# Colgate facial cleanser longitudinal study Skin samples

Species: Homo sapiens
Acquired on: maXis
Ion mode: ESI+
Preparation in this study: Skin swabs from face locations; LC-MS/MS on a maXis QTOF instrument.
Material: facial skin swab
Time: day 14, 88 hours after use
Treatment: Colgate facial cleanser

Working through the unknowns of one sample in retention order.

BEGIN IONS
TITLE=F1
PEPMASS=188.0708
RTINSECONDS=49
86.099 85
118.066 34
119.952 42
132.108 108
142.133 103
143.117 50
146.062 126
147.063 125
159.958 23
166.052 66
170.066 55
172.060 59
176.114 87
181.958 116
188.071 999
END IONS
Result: The ion is C11H10NO2+. A better scan would help confirm this.

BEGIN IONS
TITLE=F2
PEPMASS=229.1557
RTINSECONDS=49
93.069 172 C7H9+
116.071 265 C5H10NO2+
118.089 289
132.099 143
183.113 441 C9H15N2O2+
184.152 35
204.961 78
211.104 91
229.156 999 C11H21N2O3+ (precursor)
END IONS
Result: C11H21N2O3+; most likely C11H20N2O3 as [M+H]+. No structure assigned. Likely class: Carboxylic acids and derivatives. A better scan would help confirm this.

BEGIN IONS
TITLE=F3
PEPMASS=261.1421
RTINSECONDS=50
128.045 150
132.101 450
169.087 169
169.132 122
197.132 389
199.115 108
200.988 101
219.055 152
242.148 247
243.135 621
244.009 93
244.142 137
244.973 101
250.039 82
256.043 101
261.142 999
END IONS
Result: The ion is C11H21N2O5+. A better scan would help confirm this.
